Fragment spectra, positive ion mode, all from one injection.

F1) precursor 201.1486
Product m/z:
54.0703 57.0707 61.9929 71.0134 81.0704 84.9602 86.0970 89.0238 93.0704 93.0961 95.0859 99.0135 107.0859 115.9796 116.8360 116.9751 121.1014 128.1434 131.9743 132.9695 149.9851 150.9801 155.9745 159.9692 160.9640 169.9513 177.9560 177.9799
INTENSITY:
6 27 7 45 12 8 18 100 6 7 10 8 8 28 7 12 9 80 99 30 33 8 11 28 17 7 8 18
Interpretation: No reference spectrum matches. Formula: undetermined. Low-mass fragments fit 128.1434 C8H18N+, 95.0859 C7H11+, 89.0238 C3H5O3+, 81.0704 C6H9+. Eluted at 4.5 min.

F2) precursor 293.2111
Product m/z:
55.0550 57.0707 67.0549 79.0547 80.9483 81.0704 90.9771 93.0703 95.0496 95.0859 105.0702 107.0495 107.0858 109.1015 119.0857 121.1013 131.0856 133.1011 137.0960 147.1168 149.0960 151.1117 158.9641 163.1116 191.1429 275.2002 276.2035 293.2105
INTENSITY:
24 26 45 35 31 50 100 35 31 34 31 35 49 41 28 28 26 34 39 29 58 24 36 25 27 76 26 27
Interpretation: The ion is C18H29O3+. Eluted at 4.5 min.
Assigned peaks: 55.0550 = C4H7+; 57.0707 = C4H9+; 67.0549 = C5H7+; 79.0547 = C6H7+; 81.0704 = C6H9+; 93.0703 = C7H9+; 95.0496 = C6H7O+; 95.0859 = C7H11+; 105.0702 = C8H9+; 107.0495 = C7H7O+; 107.0858 = C8H11+; 109.1015 = C8H13+; 119.0857 = C9H11+; 121.1013 = C9H13+; 131.0856 = C10H11+; 133.1011 = C10H13+; 137.0960 = C9H13O+; 147.1168 = C11H15+; 149.0960 = C10H13O+; 151.1117 = C10H15O+; 163.1116 = C11H15O+; 191.1429 = C13H19O+; 293.2105 = precursor

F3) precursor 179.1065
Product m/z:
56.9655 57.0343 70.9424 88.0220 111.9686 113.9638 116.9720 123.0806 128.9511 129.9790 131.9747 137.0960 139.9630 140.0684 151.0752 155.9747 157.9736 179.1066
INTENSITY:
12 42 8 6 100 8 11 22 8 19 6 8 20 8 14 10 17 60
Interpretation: The ion is C11H15O2+. This scan alone may not settle the call. Much of the strong signal is not assigned to this ion. Eluted at 4.5 min.

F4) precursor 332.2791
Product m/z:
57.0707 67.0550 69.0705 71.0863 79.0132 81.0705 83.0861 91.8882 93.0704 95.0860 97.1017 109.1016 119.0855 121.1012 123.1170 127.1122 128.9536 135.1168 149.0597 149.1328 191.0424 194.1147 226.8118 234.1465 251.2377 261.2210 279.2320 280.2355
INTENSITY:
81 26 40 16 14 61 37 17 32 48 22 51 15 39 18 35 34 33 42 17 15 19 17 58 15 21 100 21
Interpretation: C18H38NO4+; most likely C18H34O4 as [M+NH4]+. No structure assigned. Eluted at 4.5 min.
Assigned peaks: 57.0707 = C4H9+; 67.0550 = C5H7+; 69.0705 = C5H9+; 71.0863 = C5H11+; 81.0705 = C6H9+; 83.0861 = C6H11+; 93.0704 = C7H9+; 95.0860 = C7H11+; 97.1017 = C7H13+; 109.1016 = C8H13+; 119.0855 = C9H11+; 121.1012 = C9H13+; 123.1170 = C9H15+; 127.1122 = C8H15O+; 135.1168 = C10H15+; 149.1328 = C11H17+; 251.2377 = C17H31O+ (CH7NO3 lost); 261.2210 = C18H29O+ (H9NO3 lost); 279.2320 = C18H31O2+ (2 H2O + NH3 lost)

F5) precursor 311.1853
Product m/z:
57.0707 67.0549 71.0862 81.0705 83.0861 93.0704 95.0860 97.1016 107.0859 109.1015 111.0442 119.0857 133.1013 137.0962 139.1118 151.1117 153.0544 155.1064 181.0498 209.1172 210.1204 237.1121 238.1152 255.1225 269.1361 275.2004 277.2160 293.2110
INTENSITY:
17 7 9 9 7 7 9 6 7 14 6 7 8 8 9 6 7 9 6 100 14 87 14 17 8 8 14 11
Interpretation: C17H27O5+; most likely C17H26O5 as [M+H]+. No structure assigned. Eluted at 4.5 min.
Assigned peaks: 57.0707 = C4H9+; 67.0549 = C5H7+; 71.0862 = C5H11+; 81.0705 = C6H9+; 83.0861 = C6H11+; 93.0704 = C7H9+; 95.0860 = C7H11+; 97.1016 = C7H13+; 107.0859 = C8H11+; 109.1015 = C8H13+; 111.0442 = C6H7O2+; 119.0857 = C9H11+; 133.1013 = C10H13+; 137.0962 = C9H13O+; 139.1118 = C9H15O+; 151.1117 = C10H15O+; 153.0544 = C8H9O3+; 155.1064 = C9H15O2+; 181.0498 = C9H9O4+; 209.1172 = C12H17O3+; 237.1121 = C13H17O4+ (C4H10O lost); 255.1225 = C13H19O5+ (C4H8 lost)

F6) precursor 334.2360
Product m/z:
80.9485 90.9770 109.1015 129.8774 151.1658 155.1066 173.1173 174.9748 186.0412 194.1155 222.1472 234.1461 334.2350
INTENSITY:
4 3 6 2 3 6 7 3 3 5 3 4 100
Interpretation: Tentative composition C18H33NNaO3+. This scan alone may not settle the call. Eluted at 4.6 min.
Assigned peaks: 109.1015 = C8H13+; 155.1066 = C9H15O2+; 173.1173 = C9H17O3+; 194.1155 = C9H17NNaO2+; 222.1472 = C11H21NNaO2+; 234.1461 = C12H21NNaO2+; 334.2350 = precursor

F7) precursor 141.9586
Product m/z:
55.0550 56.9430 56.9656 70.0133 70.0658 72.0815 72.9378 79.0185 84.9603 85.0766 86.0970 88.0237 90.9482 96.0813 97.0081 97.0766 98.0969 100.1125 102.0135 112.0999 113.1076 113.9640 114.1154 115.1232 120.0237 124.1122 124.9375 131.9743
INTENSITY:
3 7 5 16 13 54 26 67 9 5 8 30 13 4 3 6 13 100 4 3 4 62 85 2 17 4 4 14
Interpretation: Likely iron adduct ion: FeC3H4NO2+. This scan alone may not settle the call. Eluted at 4.6 min.

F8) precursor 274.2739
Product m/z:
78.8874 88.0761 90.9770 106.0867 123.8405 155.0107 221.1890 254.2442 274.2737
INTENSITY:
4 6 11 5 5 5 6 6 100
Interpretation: Tentative composition C16H36NO2+. Eluted at 4.6 min.

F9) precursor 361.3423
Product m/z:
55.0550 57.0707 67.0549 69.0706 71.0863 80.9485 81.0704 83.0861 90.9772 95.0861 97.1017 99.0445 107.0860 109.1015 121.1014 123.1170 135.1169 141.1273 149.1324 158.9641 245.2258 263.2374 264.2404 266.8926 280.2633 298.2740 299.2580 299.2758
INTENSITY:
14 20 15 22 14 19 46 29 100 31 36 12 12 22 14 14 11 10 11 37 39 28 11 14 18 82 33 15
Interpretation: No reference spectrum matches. Formula: undetermined. Low-mass fragments fit 149.1324 C11H17+, 141.1273 C9H17O+, 135.1169 C10H15+, 123.1170 C9H15+, 121.1014 C9H13+, 109.1015 C8H13+, 107.0860 C8H11+, 99.0445 C5H7O2+, 97.1017 C7H13+, 95.0861 C7H11+, 83.0861 C6H11+, 81.0704 C6H9+. Eluted at 4.6 min.

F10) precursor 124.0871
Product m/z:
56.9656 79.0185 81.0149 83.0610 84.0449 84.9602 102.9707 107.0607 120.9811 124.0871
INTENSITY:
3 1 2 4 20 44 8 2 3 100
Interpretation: The ion is C6H10N3+. This scan alone may not settle the call. Eluted at 4.7 min.

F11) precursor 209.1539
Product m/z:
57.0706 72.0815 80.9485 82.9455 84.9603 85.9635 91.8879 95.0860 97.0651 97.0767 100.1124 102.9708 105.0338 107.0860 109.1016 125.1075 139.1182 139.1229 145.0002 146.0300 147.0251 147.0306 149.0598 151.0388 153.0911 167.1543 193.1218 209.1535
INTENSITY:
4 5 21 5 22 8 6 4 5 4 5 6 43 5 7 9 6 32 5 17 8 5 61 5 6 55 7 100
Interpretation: Tentative composition C13H21O2+. This scan alone may not settle the call. Much of the strong signal is not assigned to this ion. Eluted at 4.7 min.

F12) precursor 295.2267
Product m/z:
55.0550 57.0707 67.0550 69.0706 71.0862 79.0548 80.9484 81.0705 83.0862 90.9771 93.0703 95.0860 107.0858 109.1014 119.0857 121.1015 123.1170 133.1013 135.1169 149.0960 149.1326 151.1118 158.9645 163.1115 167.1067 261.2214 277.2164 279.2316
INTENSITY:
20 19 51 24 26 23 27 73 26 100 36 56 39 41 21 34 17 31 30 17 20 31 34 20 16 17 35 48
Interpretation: C18H31O3+; most likely C18H30O3 as [M+H]+. No structure assigned. Eluted at 4.7 min.
Assigned peaks: 55.0550 = C4H7+; 57.0707 = C4H9+; 67.0550 = C5H7+; 69.0706 = C5H9+; 71.0862 = C5H11+; 79.0548 = C6H7+; 81.0705 = C6H9+; 83.0862 = C6H11+; 93.0703 = C7H9+; 95.0860 = C7H11+; 107.0858 = C8H11+; 109.1014 = C8H13+; 119.0857 = C9H11+; 121.1015 = C9H13+; 123.1170 = C9H15+; 133.1013 = C10H13+; 135.1169 = C10H15+; 149.0960 = C10H13O+; 149.1326 = C11H17+; 151.1118 = C10H15O+; 163.1115 = C11H15O+; 167.1067 = C10H15O2+; 277.2164 = C18H29O2+ (H2O lost)

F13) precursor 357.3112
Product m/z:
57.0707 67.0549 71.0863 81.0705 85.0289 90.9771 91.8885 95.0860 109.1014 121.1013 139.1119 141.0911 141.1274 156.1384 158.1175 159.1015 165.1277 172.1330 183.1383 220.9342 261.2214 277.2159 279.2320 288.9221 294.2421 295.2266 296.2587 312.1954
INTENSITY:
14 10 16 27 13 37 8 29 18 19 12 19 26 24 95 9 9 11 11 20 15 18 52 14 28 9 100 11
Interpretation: Tentative composition C20H41N2O3+. Another ion of the same compound would help confirm this. Eluted at 4.7 min.
Assigned peaks: 57.0707 = C4H9+; 67.0549 = C5H7+; 71.0863 = C5H11+; 81.0705 = C6H9+; 85.0289 = C4H5O2+; 95.0860 = C7H11+; 109.1014 = C8H13+; 121.1013 = C9H13+; 139.1119 = C9H15O+; 141.0911 = C8H13O2+; 141.1274 = C9H17O+; 156.1384 = C9H18NO+; 158.1175 = C8H16NO2+; 159.1015 = C8H15O3+; 165.1277 = C11H17O+; 172.1330 = C9H18NO2+; 183.1383 = C11H19O2+; 261.2214 = C18H29O+ (C2H12N2O2 lost); 279.2320 = C18H31O2+ (C2H10N2O lost); 296.2587 = C18H34NO2+ (C2H7NO lost)

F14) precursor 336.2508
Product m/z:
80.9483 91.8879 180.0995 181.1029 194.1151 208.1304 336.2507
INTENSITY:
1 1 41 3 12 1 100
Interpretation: Tentative composition C18H35NNaO3+. This scan alone may not settle the call. Eluted at 4.7 min.
Candidates for C18H35NO3 [M+Na]+, with the chance of each: 0.33 N-palmitoylglycine, CCCCCCCCCCCCCCCC(=O)NCC(=O)O; 0.04 9-(nonanoylamino)nonanoic Acid, CCCCCCCCC(=O)NCCCCCCCCC(=O)O; 0.63 none of these
Assigned peaks: 180.0995 = C8H15NNaO2+; 194.1151 = C9H17NNaO2+; 336.2507 = precursor

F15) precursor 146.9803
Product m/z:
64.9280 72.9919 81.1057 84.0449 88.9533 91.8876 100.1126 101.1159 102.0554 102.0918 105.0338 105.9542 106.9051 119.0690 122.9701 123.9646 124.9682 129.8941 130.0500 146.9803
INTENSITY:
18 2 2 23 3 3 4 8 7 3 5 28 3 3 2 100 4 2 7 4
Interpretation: Reads as inorganic or metal-containing ion. Eluted at 4.8 min.

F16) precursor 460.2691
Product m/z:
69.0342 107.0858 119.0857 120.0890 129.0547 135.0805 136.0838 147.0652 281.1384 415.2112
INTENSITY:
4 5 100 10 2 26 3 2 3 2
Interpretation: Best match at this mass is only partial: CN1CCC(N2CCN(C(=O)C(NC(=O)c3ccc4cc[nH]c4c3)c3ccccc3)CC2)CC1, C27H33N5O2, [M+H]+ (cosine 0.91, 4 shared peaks). Formula candidates: C26H38NO6+ (score 0.82, explains 76%). Assuming C26H38NO6+: assigned ions: 135.0805 C9H11O+, 119.0857 C9H11+, 107.0858 C8H11+. Eluted at 4.8 min.

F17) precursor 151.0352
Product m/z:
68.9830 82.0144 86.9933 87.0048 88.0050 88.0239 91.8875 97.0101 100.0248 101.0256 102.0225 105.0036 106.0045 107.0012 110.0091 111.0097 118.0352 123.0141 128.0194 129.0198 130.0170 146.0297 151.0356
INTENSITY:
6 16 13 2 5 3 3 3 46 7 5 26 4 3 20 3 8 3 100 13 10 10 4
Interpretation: Likely magnesium adduct ion: MgC5H7N2O2+. Eluted at 4.8 min.

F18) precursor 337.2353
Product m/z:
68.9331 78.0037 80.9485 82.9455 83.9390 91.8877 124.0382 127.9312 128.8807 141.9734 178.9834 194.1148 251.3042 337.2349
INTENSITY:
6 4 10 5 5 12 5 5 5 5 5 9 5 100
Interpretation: Tentative composition C18H34NaO4+. Another ion of the same compound would help confirm this. Eluted at 4.8 min.

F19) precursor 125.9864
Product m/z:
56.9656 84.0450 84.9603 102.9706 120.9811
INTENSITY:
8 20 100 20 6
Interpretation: Likely calcium adduct ion: CaC3H4NO2+. Eluted at 4.8 min.

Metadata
Organism: Homo sapiens
Mass spectrometer: Q Exactive
Study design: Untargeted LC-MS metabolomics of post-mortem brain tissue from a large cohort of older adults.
Material: brain tissue
Dataset: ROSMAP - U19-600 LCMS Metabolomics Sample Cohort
Keywords: brain
